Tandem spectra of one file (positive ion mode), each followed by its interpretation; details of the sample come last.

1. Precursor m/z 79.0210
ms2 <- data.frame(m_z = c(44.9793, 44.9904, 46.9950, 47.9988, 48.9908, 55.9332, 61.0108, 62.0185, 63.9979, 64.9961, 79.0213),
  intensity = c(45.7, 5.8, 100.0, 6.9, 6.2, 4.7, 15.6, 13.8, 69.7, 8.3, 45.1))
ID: Ion formula C2H7OS+; adduct and structure open. Likely class: Sulfoxides. Confidence 0.93. RT 10.5 min.
Annotated peaks: 79.0213 precursor; 61.0108 C2H5S+ (loss of H2O); 46.9950 CH3S+ (loss of CH4O); 44.9793 CHS+ (loss of CH6O)

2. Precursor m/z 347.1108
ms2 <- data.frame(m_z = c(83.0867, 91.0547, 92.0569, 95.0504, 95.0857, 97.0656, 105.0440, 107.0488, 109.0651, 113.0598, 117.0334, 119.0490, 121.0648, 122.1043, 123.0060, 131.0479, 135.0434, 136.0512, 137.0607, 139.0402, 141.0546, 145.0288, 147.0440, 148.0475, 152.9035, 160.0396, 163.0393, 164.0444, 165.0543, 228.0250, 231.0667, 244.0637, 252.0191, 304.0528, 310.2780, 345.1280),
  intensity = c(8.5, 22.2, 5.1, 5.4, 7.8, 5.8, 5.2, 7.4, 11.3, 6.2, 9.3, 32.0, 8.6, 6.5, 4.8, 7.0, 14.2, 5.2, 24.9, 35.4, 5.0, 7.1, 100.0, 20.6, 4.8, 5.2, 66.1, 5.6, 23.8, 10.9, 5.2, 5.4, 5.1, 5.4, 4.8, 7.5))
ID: Best ion formula, uncertain: C18H19O7+. Confidence 0.81. RT 10.5 min.
Annotated peaks: 165.0543 C9H9O3+ (loss of C9H10O4); 163.0393 C9H7O3+ (loss of C9H12O4); 147.0440 C9H7O2+; 145.0288 C9H5O2+; 141.0546 C7H9O3+; 135.0434 C8H7O2+; 121.0648 C8H9O+; 119.0490 C8H7O+; 117.0334 C8H5O+; 113.0598 C6H9O2+; 109.0651 C7H9O+; 107.0488 C7H7O+; 97.0656 C6H9O+; 95.0857 C7H11+; 91.0547 C7H7+

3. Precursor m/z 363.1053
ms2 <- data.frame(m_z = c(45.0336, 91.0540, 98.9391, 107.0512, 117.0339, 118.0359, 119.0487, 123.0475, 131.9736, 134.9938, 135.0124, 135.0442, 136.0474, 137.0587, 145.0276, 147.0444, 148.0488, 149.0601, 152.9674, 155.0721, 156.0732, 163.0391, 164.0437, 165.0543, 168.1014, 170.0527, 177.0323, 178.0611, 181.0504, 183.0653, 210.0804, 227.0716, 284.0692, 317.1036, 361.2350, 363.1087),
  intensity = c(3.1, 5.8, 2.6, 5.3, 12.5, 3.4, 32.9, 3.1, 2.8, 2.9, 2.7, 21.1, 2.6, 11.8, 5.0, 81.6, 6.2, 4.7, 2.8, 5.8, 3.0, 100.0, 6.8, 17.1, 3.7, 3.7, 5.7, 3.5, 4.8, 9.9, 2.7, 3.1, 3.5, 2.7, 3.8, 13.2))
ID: Ion C18H19O8+, likely [M+H]+ of C18H18O8; structure open. Confidence 0.79. RT 10.5 min.
Annotated peaks: 363.1087 precursor; 183.0653 C9H11O4+ (loss of C9H8O4); 181.0504 C9H9O4+ (loss of C9H10O4); 165.0543 C9H9O3+ (loss of C9H10O5); 163.0391 C9H7O3+; 149.0601 C9H9O2+; 147.0444 C9H7O2+; 145.0276 C9H5O2+; 135.0442 C8H7O2+; 119.0487 C8H7O+; 117.0339 C8H5O+; 91.0540 C7H7+

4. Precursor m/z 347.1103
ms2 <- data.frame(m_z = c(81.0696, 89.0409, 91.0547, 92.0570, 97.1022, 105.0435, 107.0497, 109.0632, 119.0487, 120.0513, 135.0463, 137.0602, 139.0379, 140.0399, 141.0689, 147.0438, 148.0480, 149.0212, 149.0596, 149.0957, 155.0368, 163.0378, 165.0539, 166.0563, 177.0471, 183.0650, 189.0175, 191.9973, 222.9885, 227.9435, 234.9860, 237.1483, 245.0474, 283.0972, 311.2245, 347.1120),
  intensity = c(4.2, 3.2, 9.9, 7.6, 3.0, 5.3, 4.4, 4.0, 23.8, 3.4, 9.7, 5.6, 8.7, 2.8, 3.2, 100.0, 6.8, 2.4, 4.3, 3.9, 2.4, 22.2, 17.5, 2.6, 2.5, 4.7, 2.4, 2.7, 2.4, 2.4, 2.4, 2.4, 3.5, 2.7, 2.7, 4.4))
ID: Best ion formula, uncertain: C18H19O7+. Confidence 0.86. RT 10.9 min.
Annotated peaks: 347.1120 precursor; 183.0650 C9H11O4+ (loss of C9H8O3); 165.0539 C9H9O3+ (loss of C9H10O4); 149.0596 C9H9O2+ (loss of C9H10O5); 147.0438 C9H7O2+; 137.0602 C8H9O2+; 119.0487 C8H7O+; 107.0497 C7H7O+; 91.0547 C7H7+; 81.0696 C6H9+

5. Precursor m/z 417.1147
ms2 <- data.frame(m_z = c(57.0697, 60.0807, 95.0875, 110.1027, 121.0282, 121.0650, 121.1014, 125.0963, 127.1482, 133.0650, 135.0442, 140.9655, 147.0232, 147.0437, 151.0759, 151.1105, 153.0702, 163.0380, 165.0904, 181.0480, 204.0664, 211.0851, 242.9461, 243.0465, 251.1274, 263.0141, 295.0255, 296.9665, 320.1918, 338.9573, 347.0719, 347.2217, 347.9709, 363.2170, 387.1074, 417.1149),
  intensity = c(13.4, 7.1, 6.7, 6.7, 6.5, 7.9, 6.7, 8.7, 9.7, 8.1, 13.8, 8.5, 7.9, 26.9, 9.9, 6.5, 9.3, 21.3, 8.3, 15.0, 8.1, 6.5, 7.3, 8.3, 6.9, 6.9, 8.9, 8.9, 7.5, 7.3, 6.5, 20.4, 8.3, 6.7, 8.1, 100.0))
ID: Low-mass fragments fit 153.0702 C12H9+, 151.0759 C9H11O2+, 127.1482 C9H19+, 125.0963 C8H13O+, 121.1014 C9H13+, 121.0650 C8H9O+, 60.0807 C3H10N+, 57.0697 C4H9+. RT 10.7 min.

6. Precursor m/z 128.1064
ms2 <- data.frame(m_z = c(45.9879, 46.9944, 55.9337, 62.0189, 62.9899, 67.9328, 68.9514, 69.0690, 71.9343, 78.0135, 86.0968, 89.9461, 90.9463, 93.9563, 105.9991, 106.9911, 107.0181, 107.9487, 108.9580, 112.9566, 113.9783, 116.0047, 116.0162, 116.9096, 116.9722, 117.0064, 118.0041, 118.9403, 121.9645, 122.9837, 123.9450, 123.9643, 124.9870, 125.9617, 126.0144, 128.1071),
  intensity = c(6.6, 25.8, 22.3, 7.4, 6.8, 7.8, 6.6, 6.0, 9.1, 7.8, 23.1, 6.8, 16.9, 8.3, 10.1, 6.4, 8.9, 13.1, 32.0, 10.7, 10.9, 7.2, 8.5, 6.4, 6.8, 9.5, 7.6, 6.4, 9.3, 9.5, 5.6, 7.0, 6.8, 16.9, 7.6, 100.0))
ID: Best ion formula, uncertain: C7H14NO+. Much of the strong signal is not assigned to this ion. RT 10.5 min.

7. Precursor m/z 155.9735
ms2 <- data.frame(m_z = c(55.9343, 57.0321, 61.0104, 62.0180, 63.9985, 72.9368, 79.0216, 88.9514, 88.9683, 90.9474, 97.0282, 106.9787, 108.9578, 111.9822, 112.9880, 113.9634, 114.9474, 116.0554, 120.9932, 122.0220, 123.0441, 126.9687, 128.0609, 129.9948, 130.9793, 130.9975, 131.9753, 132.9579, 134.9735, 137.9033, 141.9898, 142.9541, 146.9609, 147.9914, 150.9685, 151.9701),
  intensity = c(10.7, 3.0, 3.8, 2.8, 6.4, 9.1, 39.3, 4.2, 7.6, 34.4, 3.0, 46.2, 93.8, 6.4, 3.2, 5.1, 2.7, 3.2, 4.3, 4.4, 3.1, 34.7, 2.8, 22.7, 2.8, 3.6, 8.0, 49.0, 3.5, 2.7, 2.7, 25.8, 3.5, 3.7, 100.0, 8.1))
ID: Likely inorganic or metal-containing ion. Confidence 0.80. RT 10.4 min.

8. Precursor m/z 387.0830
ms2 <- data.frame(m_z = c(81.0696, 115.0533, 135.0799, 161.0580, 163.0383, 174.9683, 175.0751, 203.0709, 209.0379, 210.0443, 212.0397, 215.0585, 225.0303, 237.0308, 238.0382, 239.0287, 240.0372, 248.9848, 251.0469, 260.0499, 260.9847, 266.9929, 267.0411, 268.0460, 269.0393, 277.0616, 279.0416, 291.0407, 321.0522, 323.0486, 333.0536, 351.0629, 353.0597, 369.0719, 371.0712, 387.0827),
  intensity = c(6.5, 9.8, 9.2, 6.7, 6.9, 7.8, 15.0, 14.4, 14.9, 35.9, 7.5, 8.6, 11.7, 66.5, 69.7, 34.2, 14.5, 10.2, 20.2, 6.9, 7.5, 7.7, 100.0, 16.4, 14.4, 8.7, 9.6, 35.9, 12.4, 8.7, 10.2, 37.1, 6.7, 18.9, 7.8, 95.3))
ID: Neutral losses: 2 H2O to 351.0629, 3 H2O to 333.0536. Low-mass fragments fit 81.0696 C6H9+. RT 10.9 min.

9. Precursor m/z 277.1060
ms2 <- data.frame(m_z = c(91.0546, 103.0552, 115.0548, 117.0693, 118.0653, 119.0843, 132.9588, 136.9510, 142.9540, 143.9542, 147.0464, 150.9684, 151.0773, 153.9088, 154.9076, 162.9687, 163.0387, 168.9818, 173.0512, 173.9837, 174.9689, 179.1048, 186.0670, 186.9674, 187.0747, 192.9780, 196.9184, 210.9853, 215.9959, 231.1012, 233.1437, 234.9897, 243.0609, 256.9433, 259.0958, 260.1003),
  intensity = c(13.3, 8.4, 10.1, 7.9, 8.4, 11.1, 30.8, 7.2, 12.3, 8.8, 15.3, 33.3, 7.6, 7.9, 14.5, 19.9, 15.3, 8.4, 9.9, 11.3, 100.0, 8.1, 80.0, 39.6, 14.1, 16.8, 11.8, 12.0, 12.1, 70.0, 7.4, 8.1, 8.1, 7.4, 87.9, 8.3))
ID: Ion C15H17O5+, likely [M+H]+ of C15H16O5; structure open. Much of the strong signal is not assigned to this ion. RT 10.2 min.

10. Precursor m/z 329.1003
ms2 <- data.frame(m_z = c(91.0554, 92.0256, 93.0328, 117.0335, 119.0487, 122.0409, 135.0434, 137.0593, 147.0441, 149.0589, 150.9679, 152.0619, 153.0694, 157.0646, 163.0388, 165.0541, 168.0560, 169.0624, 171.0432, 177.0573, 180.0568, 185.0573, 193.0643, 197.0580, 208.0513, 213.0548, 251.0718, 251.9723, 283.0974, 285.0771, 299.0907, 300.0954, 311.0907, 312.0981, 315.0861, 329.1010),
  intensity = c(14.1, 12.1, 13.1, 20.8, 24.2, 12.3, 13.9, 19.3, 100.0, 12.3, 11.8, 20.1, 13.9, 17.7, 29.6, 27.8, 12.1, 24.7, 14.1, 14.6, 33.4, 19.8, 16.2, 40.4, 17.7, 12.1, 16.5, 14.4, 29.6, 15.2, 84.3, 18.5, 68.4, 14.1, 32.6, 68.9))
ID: Best ion formula, uncertain: C18H17O6+. Confidence 0.69. RT 10.6 min.
Annotated peaks: 329.1010 precursor; 315.0861 C17H15O6+ (loss of CH2); 312.0981 C18H16O5+•; 311.0907 C18H15O5+ (loss of H2O); 299.0907 C17H15O5+ (loss of CH2O); 283.0974 C17H15O4+ (loss of CH2O2); 213.0548 C13H9O3+ (loss of C5H8O3); 208.0513 C14H8O2+•; 193.0643 C14H9O+ (loss of C4H8O5); 180.0568 C13H8O+•; 171.0432 C11H7O2+ (loss of C7H10O4); 168.0560 C12H8O+•; 165.0541 C9H9O3+ (loss of C9H8O3); 163.0388 C9H7O3+ (loss of C9H10O3); 157.0646 C11H9O+ (loss of C7H8O5); 153.0694 C12H9+ (loss of C6H8O6); 152.0619 C12H8+•; 149.0589 C9H9O2+ (loss of C9H8O4); 147.0441 C9H7O2+ (loss of C9H10O4); 137.0593 C8H9O2+ (loss of C10H8O4); 135.0434 C8H7O2+ (loss of C10H10O4); 119.0487 C8H7O+; 117.0335 C8H5O+; 93.0328 C6H5O+; 92.0256 C6H4O+•

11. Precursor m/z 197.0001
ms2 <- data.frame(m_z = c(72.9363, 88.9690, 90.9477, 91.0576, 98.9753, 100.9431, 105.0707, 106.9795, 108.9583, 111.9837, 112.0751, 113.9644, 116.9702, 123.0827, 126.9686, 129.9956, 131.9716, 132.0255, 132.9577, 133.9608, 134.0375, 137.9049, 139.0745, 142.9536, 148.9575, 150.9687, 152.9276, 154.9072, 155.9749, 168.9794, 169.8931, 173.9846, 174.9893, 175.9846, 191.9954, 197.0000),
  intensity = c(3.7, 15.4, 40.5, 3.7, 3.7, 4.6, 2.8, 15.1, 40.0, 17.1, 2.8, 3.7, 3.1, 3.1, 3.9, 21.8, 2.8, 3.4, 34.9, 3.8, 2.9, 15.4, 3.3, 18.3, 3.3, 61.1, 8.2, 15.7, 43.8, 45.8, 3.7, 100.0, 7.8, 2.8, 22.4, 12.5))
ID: Likely inorganic or metal-containing ion. Confidence 0.80. RT 10.9 min.

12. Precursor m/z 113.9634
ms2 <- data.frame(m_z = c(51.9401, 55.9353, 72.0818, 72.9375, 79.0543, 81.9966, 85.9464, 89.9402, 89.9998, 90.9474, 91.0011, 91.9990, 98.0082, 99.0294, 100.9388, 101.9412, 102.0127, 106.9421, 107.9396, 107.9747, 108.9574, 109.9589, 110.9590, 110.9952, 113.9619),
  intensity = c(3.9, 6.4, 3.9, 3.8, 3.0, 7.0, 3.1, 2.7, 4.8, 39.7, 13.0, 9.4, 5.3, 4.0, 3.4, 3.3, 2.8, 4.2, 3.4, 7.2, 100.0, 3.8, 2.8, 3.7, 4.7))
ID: Likely inorganic or metal-containing ion. Confidence 0.80. RT 10.8 min.

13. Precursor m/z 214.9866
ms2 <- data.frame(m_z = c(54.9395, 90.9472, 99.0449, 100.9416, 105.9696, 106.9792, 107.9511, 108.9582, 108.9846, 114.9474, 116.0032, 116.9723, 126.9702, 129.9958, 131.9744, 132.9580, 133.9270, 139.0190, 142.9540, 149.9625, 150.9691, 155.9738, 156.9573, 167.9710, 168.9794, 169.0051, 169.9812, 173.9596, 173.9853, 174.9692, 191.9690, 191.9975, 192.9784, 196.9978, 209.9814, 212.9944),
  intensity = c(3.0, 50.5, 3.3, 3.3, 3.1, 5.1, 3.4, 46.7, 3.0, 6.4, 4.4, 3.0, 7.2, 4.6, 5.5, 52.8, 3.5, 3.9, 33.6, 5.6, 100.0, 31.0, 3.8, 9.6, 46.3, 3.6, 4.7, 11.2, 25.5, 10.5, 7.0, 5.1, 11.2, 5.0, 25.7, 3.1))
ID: Likely inorganic or metal-containing ion. Confidence 0.80. RT 10.6 min.

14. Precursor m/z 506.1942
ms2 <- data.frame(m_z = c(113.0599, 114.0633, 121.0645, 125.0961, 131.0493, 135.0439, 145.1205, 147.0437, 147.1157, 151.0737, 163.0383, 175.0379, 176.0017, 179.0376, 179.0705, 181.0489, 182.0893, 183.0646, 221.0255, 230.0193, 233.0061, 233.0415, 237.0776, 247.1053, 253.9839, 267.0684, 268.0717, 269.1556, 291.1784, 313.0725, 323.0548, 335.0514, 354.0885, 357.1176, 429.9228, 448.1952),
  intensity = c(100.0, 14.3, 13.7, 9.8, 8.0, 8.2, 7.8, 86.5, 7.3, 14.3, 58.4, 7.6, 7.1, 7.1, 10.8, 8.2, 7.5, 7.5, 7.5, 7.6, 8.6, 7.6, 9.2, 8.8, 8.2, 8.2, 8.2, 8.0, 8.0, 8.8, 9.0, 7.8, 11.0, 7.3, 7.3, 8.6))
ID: Low-mass fragments fit 125.0961 C8H13O+, 121.0645 C8H9O+, 113.0599 C6H9O2+. RT 10.4 min.

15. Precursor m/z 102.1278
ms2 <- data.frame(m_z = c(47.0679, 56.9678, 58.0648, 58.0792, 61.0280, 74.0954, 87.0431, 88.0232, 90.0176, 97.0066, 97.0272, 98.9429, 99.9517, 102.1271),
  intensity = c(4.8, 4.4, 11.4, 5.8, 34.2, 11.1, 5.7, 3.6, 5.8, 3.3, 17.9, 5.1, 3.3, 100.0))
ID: Best ion formula, uncertain: C6H16N+. This spectrum alone may not be enough to confirm it. RT 10.7 min.

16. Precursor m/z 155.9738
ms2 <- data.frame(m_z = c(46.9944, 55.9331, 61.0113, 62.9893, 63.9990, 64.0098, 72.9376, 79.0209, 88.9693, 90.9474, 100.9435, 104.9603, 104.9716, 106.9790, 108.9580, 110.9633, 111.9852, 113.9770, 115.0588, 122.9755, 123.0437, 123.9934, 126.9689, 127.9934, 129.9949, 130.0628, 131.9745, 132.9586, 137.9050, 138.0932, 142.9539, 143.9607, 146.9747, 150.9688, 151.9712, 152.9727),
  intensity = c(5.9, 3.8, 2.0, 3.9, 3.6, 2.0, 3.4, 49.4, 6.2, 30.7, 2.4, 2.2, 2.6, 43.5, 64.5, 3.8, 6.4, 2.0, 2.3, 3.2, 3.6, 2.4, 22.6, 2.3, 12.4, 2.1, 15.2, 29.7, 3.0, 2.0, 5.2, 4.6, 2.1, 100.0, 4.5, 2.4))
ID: Likely inorganic or metal-containing ion. Confidence 0.80. RT 10.7 min.

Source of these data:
Organism: Stereospermum acuminatissimum
Study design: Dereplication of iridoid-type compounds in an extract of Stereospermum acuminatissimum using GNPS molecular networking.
Dataset: extraction of irridoids from stereospermum genus.
Accession: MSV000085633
